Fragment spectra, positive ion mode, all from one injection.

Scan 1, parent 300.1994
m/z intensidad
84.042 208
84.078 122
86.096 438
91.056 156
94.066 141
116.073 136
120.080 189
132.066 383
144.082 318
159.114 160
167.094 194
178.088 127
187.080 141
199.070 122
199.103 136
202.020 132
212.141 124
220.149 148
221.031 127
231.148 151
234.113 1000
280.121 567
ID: Small ions: 86.096 C5H12N+. Eluted at 1.6 min.

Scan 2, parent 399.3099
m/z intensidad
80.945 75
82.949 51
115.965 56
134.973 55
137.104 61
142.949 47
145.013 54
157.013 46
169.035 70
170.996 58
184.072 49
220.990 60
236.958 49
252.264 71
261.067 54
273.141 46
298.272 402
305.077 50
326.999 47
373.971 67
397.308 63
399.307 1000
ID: Small ions: 157.013 C6H5O5+. Eluted at 6.7 min.

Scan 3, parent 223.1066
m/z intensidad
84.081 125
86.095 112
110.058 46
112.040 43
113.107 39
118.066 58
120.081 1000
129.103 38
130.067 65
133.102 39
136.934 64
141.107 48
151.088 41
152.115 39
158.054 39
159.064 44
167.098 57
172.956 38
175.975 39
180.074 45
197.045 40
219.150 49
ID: Best ion formula, uncertain: C9H16N2NaO3+. This ion alone may not settle the call. Confidence 0.75. Eluted at 1.4 min.
Assigned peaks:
- 84.081: C5H10N+
- 110.058: C4H9NNaO+
- 112.040: C5H6NO2+
- 120.081: C8H10N+

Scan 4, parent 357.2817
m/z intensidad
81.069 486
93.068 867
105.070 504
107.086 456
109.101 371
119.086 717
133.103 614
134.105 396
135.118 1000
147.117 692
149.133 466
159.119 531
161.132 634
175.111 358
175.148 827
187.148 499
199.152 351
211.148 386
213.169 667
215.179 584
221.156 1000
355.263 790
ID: Small ions: 149.133 C11H17+, 147.117 C11H15+, 109.101 C8H13+, 107.086 C8H11+, 105.070 C8H9+, 81.069 C6H9+. Eluted at 5.1 min.

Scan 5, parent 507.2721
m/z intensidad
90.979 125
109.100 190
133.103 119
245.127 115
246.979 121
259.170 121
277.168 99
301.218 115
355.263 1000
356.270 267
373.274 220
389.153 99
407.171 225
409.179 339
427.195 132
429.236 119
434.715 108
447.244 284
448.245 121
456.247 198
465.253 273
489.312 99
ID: Best ion formula, uncertain: C29H40NaO6+. Confidence 0.59. Eluted at 5.0 min.
Assigned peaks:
- 90.979: C3NaO2+
- 259.170: C17H23O2+
- 355.263: C24H35O2+
- 373.274: C24H37O3+
- 456.247: C25H37NaO6+•

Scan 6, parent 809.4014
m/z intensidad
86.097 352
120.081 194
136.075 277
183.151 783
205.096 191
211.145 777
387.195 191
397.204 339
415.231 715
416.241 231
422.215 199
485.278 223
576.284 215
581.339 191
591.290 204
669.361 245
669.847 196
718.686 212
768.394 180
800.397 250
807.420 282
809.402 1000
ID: Small ions: 120.081 C8H10N+, 86.097 C5H12N+. Eluted at 2.7 min.

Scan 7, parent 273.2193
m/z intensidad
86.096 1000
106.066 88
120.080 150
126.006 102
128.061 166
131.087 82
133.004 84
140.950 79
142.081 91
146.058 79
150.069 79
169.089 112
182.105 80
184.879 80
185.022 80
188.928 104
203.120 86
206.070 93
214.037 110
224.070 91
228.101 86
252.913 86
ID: Unassigned. Eluted at 3.0 min.

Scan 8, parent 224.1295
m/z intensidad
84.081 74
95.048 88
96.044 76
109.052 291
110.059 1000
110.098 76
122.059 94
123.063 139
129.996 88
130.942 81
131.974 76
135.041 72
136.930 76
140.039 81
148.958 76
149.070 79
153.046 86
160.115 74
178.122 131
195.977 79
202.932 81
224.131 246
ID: Composition C12H18NO3+; not identified further. This scan alone may not settle the call. Confidence 0.95. Eluted at 3.3 min.
Assigned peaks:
- 84.081: C5H10N+
- 96.044: C5H6NO+
- 109.052: C6H7NO+•
- 110.059: C6H8NO+
- 122.059: C7H8NO+
- 178.122: C11H16NO+

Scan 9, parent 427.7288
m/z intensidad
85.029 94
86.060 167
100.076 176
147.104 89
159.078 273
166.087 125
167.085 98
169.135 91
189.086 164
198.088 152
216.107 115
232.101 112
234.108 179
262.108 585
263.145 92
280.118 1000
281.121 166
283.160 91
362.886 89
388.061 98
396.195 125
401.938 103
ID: Small ions: 100.076 C5H10NO+, 86.060 C4H8NO+, 85.029 C4H5O2+. Eluted at 1.7 min.

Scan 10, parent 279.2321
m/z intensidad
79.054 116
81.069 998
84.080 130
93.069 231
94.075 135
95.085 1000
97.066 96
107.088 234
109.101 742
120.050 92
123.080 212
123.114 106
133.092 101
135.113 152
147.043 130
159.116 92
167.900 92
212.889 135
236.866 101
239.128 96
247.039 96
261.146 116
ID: Small ions: 123.080 C8H11O+, 109.101 C8H13+, 95.085 C7H11+, 81.069 C6H9+, 79.054 C6H7+. Eluted at 6.3 min.

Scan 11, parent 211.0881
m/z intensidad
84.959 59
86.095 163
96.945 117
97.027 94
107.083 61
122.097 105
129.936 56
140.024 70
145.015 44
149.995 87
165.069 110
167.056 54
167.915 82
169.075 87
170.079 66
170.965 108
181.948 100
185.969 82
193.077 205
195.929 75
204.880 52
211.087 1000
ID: Losses from the precursor: H2O to 193.077. Eluted at 4.4 min.

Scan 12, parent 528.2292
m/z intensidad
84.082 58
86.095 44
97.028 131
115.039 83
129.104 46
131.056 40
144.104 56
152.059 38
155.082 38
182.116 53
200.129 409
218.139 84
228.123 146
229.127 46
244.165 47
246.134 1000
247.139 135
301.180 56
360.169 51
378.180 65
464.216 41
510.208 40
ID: Small ions: 115.039 C5H7O3+, 97.028 C5H5O2+. Eluted at 1.0 min.

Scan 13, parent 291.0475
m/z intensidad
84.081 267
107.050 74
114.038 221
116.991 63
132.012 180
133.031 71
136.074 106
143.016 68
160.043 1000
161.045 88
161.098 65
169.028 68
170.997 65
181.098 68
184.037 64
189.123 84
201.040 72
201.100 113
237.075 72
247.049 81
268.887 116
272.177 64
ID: Ion C10H15N2O4S2+, likely [M+H]+ of C10H14N2O4S2; structure open. Confidence 0.70. Eluted at 1.6 min.
Assigned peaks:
- 84.081: C5H10N+
- 107.050: C7H7O+
- 114.038: C5H8NS+
- 132.012: C4H6NO2S+
- 133.031: C5H9O2S+
- 143.016: C6H7O2S+
- 160.043: C6H10NO2S+
- 169.028: C3H9N2O4S+
- 181.098: C9H13N2O2+
- 201.040: C9H13OS2+

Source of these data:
MS platform: maXis
Preparation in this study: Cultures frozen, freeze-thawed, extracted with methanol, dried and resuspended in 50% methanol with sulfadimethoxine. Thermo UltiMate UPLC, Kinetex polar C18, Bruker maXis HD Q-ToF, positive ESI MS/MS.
Time: 72 h anaerobic incubation
Run type: medium control
Method: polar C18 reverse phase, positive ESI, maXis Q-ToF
Extract: methanol
Study: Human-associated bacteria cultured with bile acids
